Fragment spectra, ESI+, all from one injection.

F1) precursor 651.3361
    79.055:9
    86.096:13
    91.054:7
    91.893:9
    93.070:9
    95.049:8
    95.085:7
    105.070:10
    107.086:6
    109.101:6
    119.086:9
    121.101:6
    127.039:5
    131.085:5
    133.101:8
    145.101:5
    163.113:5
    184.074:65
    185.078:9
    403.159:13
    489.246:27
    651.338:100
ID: Fragments with one fitting formula: 145.101 C11H13+, 133.101 C10H13+, 127.039 C6H7O3+, 121.101 C9H13+, 119.086 C9H11+, 109.101 C8H13+, 107.086 C8H11+, 105.070 C8H9+, 95.085 C7H11+, 95.049 C6H7O+, 93.070 C7H9+, 91.054 C7H7+, 86.096 C5H12N+, 79.055 C6H7+. Retention 9.9 min.

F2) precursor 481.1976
    122.097:4 (C8H12N+)
    150.092:100 (C9H12NO+)
    270.077:6 (C15H12NO4+)
    272.091:6 (C15H14NO4+)
    284.092:9 (C16H14NO4+)
    326.103:8 (C18H16NO5+)
    344.113:12 (C18H18NO6+)
    407.199:6
    421.175:7
    431.161:7 (C25H23N2O5+ (loss of CH6O2))
    435.192:18 (C25H27N2O5+ (loss of CH2O2))
    463.184:8
ID: C26H29N2O7+; most likely C26H28N2O7 as [M+H]+. No structure assigned. Estimated probability 0.87. Retention 8.1 min.

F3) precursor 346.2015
    81.070:13 (C6H9+)
    91.054:68 (C7H7+)
    107.085:17 (C8H11+)
    119.086:21 (C9H11+)
    123.081:13 (C8H11O+)
    129.055:43 (C6H9O3+)
    135.080:13 (C9H11O+)
    146.081:15 (C6H12NO3+)
    147.117:22 (C11H15+)
    171.117:15 (C13H15+)
    220.134:18 (C13H18NO2+)
    227.201:16
    254.248:45
    265.158:15
    269.153:19 (C18H21O2+ (loss of C2H7NO2))
    283.169:40 (C19H23O2+ (loss of CH5NO2))
    286.181:19 (C18H24NO2+ (loss of C2H4O2))
    301.179:13 (C19H25O3+ (loss of CH3NO))
    311.164:50 (C20H23O3+ (loss of H2O + NH3))
    329.137:18
    329.174:79
    346.203:100 (C20H28NO4+ (precursor))
ID: Composition C20H28NO4+; not identified further. Estimated probability 1.00. Retention 8.9 min.

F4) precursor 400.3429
    79.055:5 (C6H7+)
    81.070:11 (C6H9+)
    83.050:8 (C5H7O+)
    83.086:6 (C6H11+)
    85.065:6 (C5H9O+)
    93.070:8 (C7H9+)
    95.049:5 (C6H7O+)
    95.086:11 (C7H11+)
    107.086:8 (C8H11+)
    109.065:5 (C7H9O+)
    109.101:15 (C8H13+)
    113.060:19 (C6H9O2+)
    119.085:6 (C9H11+)
    121.101:12 (C9H13+)
    135.117:7 (C10H15+)
    163.112:5 (C11H15O+)
    197.081:29
    225.149:36
    253.143:7
    281.248:100 (C18H33O2+)
    382.247:6
    400.343:42 (C23H46NO4+ (precursor))
ID: Ion formula probably C23H46NO4+. A better scan would help confirm this. Estimated probability 0.89. Retention 9.7 min.

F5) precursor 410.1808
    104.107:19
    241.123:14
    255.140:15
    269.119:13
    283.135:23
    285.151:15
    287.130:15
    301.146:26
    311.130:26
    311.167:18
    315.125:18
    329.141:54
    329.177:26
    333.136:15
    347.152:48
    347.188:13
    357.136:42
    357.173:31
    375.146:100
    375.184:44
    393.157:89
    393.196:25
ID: Ion formula probably C20H28NO8+. Another ion of the same compound would help confirm this. Retention 5.4 min.

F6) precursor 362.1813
    111.044:9 (C6H7O2+)
    155.070:58 (C8H11O3+)
    173.081:42 (C8H13O4+)
    217.107:25 (C10H17O5+)
    345.155:100 (C16H25O8+ (loss of NH3))
ID: [M+NH4]+ of C16H24O8; best candidate, uncertain: 1,4,11,14-tetraoxacycloicosane-5,10,15,20-tetrone, O=C1CCCCC(=O)OCCOC(=O)CCCCC(=O)OCCO1. Class: Carboxylic acids and derivatives. Estimated probability 0.54. Retention 7.4 min.
Possible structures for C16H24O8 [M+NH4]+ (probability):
  1,4,11,14-tetraoxacycloicosane-5,10,15,20-tetrone, O=C1CCCCC(=O)OCCOC(=O)CCCCC(=O)OCCO1 (0.54)
  1,6,11,16-tetraoxacycloicosane-2,5,12,15-tetrone, O=C1CCC(=O)OCCCCOC(=O)CCC(=O)OCCCCO1 (0.03)
  not listed (0.43)

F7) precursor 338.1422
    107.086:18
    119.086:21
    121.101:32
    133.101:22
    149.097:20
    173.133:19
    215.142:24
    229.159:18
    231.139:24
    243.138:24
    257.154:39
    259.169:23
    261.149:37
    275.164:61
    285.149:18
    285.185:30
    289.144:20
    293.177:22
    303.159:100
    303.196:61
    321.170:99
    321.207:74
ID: Fragments with one fitting formula: 173.133 C13H17+, 149.097 C10H13O+, 133.101 C10H13+, 121.101 C9H13+, 119.086 C9H11+, 107.086 C8H11+. Retention 8.8 min.

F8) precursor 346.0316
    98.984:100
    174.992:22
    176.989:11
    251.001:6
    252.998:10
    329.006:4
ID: Ion formula probably C9H22Cl3NO4P+. The selected precursor is its M+2 isotope peak. Estimated probability 0.70. Retention 9.3 min.

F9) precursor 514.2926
    86.097:19 (C5H12N+)
    104.107:56 (C5H14NO+)
    125.000:8 (C2H6O4P+)
    146.982:5
    184.074:100 (C5H15NO4P+)
    496.280:6
    514.297:15 (C26H45NO7P+ (precursor))
ID: Probably LPC 18:5, C26H44NO7P, as [M+H]+. Estimated probability 0.71. Retention 9.2 min.

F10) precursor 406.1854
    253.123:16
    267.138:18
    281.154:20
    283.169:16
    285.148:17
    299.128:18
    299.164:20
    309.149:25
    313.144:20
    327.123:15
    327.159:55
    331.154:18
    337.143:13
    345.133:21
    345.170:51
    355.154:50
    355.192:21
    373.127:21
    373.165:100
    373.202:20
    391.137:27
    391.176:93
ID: Likely metal adduct ion. Estimated probability 0.50. Retention 6.2 min.

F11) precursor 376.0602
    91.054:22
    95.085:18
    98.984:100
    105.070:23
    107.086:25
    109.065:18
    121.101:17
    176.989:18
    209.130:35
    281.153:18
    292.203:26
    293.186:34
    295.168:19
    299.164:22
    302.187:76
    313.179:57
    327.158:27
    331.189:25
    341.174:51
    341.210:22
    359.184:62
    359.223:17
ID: Fragments with one fitting formula: 121.101 C9H13+, 109.065 C7H9O+, 107.086 C8H11+, 105.070 C8H9+, 95.085 C7H11+, 91.054 C7H7+. Retention 9.3 min.

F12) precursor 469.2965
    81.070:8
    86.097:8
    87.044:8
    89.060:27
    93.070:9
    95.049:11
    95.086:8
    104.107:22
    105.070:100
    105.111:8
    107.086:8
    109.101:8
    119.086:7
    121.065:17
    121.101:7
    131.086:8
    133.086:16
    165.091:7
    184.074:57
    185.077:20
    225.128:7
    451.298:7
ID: Fragments with one fitting formula: 165.091 C10H13O2+, 133.086 C6H13O3+, 131.086 C10H11+, 121.101 C9H13+, 121.065 C8H9O+, 119.086 C9H11+, 109.101 C8H13+, 107.086 C8H11+, 105.070 C8H9+, 104.107 C5H14NO+, 95.086 C7H11+, 95.049 C6H7O+, 93.070 C7H9+, 89.060 C4H9O2+, 87.044 C4H7O2+, 86.097 C5H12N+, 81.070 C6H9+. Retention 9.4 min.

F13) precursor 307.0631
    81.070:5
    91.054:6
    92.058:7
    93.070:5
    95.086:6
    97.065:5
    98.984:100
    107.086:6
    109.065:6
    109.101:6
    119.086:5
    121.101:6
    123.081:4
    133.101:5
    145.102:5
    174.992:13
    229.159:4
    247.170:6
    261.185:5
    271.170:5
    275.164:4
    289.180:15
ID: Fragments with one fitting formula: 145.102 C11H13+, 121.101 C9H13+, 119.086 C9H11+, 109.065 C7H9O+, 107.086 C8H11+, 95.086 C7H11+, 91.054 C7H7+. Retention 9.7 min.

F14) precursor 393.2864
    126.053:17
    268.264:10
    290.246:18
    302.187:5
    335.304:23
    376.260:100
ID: Neutral losses: NH3 to 376.260. Tentative formulas, best first: C21H37N4O3+ (score 0.92, explains 52%). If right, neutral C21H36N4O3, [M+H]+. Assuming C21H37N4O3+: assigned ions: 376.260 C21H34N3O3+, 268.264 C17H34NO+. Retention 9.4 min.

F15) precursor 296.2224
    107.086:7 (C8H11+)
    119.086:6 (C9H11+)
    121.101:7 (C9H13+)
    123.117:6 (C9H15+)
    133.101:8 (C10H13+)
    145.101:7 (C11H13+)
    159.117:5 (C12H15+)
    173.133:7
    175.112:8
    187.148:9 (C14H19+)
    191.107:6
    205.159:10 (C14H21O+ (loss of C3H9NO2))
    215.143:15 (C15H19O+ (loss of C2H11NO2))
    219.139:10 (C14H19O2+ (loss of C3H11NO))
    223.133:5 (C13H19O3+ (loss of C4H11N))
    233.154:33 (C15H21O2+ (loss of C2H9NO))
    243.139:8
    247.133:9
    251.165:100 (C15H23O3+ (loss of C2H7N))
    261.149:31
    279.124:10
    279.159:68
ID: C17H30NO3+; most likely C17H26O3 as [M+NH4]+. No structure assigned. Estimated probability 0.81. Retention 8.3 min.

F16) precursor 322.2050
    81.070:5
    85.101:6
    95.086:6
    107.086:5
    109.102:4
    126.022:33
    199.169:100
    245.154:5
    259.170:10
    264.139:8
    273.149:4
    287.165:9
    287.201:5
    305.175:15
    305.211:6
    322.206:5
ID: Fragments with one fitting formula: 95.086 C7H11+, 85.101 C6H13+, 81.070 C6H9+. Tentative formulas, best first: C15H32NO4S+ (score 0.48, explains 64%). Retention 9.6 min.

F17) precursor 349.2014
    105.070:14 (C8H9+)
    107.086:14 (C8H11+)
    121.102:15 (C9H13+)
    133.102:14 (C10H13+)
    151.076:17 (C9H11O2+)
    157.102:17 (C12H13+)
    159.117:27 (C12H15+)
    171.117:14 (C13H15+)
    187.112:14 (C13H15O+)
    215.107:13 (C14H15O2+)
    243.139:15 (C16H19O2+)
    257.154:14 (C17H21O2+ (loss of C3H8O3))
    271.134:14 (C17H19O3+ (loss of C3H10O2))
    271.169:15 (C18H23O2+ (loss of C2H6O3))
    285.149:15 (C18H21O3+ (loss of C2H8O2))
    285.185:19 (C19H25O2+ (loss of CH2O2 + H2O))
    303.159:19 (C18H23O4+ (loss of C2H6O))
    313.144:15
    313.180:25 (C20H25O3+ (loss of 2 H2O))
    331.154:28
    331.191:43 (C20H27O4+ (loss of H2O))
    349.202:100 (C20H29O5+ (precursor))
ID: C20H29O5+; most likely C20H28O5 as [M+H]+. No structure assigned. Estimated probability 0.89. Retention 7.6 min.

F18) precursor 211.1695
    81.070:56 (C6H9+)
    83.086:34 (C6H11+)
    91.054:16 (C7H7+)
    93.070:26 (C7H9+)
    95.086:100 (C7H11+)
    97.065:16 (C6H9O+)
    97.101:24 (C7H13+)
    105.070:20 (C8H9+)
    107.086:18 (C8H11+)
    109.101:58 (C8H13+)
    111.081:11 (C7H11O+)
    119.086:33
    123.080:11 (C8H11O+ (loss of C5H12O))
    123.117:12 (C9H15+ (loss of C4H8O2))
    133.101:43 (C10H13+ (loss of C3H10O2))
    135.117:23 (C10H15+ (loss of C3H8O2))
    137.096:14 (C9H13O+ (loss of C4H10O))
    147.117:15 (C11H15+ (loss of C2H8O2))
    151.148:12 (C11H19+ (loss of C2H4O2))
    175.148:75 (C13H19+ (loss of 2 H2O))
    193.159:25 (C13H21O+ (loss of H2O))
    211.169:15 (C13H23O2+ (precursor))
ID: Probably FA 13:1;O, C13H24O3, as [M+H-H2O]+. Estimated probability 0.72. Retention 8.1 min.

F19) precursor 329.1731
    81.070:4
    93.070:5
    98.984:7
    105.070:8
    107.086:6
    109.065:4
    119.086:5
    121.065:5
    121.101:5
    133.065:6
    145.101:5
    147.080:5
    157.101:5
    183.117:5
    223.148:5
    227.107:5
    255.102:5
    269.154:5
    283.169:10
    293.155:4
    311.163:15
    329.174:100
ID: Neutral losses: H2O to 311.163, CH2O2 to 283.169. Fragments with one fitting formula: 157.101 C12H13+, 147.080 C10H11O+, 145.101 C11H13+, 121.101 C9H13+, 121.065 C8H9O+, 119.086 C9H11+, 109.065 C7H9O+, 107.086 C8H11+, 105.070 C8H9+, 93.070 C7H9+, 81.070 C6H9+. Retention 9.0 min.

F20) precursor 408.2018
    100.076:16
    253.123:16
    267.139:16 (C18H19O2+)
    281.155:22 (C19H21O2+)
    285.150:22 (C18H21O3+)
    299.166:22 (C19H23O3+)
    309.150:23 (C20H21O3+ (loss of CH9NO4))
    313.145:26 (C19H21O4+ (loss of C2H9NO3))
    327.160:57 (C20H23O4+ (loss of CH7NO3))
    327.197:22
    331.155:25 (C19H23O5+ (loss of C2H7NO2))
    345.171:56 (C20H25O5+ (loss of CH5NO2))
    347.223:26
    355.155:41 (C21H23O5+ (loss of 2 H2O + NH3))
    355.193:29
    359.150:21 (C20H23O6+ (loss of CH7NO))
    363.181:15 (C20H27O6+ (loss of CH3NO))
    373.166:100
    373.203:40
    391.177:97 (C21H27O7+ (loss of NH3))
    391.215:28
    408.203:18 (C21H30NO7+ (precursor))
ID: C21H30NO7+; most likely C21H26O7 as [M+NH4]+. No structure assigned. Estimated probability 0.95. Retention 6.9 min.

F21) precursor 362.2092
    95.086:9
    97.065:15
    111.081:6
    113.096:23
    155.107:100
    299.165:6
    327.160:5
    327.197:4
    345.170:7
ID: Tentative formulas, best first: C17H33NO5P+ (score 0.52, explains 90%). If right, neutral C17H32NO5P, [M+H]+. Assuming C17H33NO5P+: main product ions: 155.107 C9H15O2+, 113.096 C7H13O+, 111.081 C7H11O+, 97.065 C6H9O+, 95.086 C7H11+. Retention 9.1 min.

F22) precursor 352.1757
    171.117:9 (C13H15+)
    215.107:9 (C14H15O2+)
    225.128:9 (C16H17O+)
    227.143:9 (C16H19O+)
    229.123:14 (C15H17O2+)
    229.159:9 (C16H21O+)
    243.138:23 (C16H19O2+)
    245.154:11 (C16H21O2+)
    253.123:10 (C17H17O2+ (loss of CH9NO4))
    257.117:11 (C16H17O3+ (loss of C2H9NO3))
    271.133:33 (C17H19O3+ (loss of CH7NO3))
    271.169:21
    275.128:10 (C16H19O4+ (loss of C2H7NO2))
    289.144:45 (C17H21O4+ (loss of CH5NO2))
    289.180:13
    299.128:22 (C18H19O4+ (loss of 2 H2O + NH3))
    299.164:26
    317.138:68 (C18H21O5+ (loss of H2O + NH3))
    317.175:70
    335.149:89 (C18H23O6+ (loss of NH3))
    335.186:100
    352.177:22 (C18H26NO6+ (precursor))
ID: C18H26NO6+; most likely C18H22O6 as [M+NH4]+. No structure assigned. Estimated probability 0.98. Retention 6.4 min.

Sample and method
Source given for the study: Ocean Environmental Samples
MS platform: Q Exactive
Method: Q Exactive
Project: 220420 EcoHABMBARI0421 EnvMetabOrbi
Accession: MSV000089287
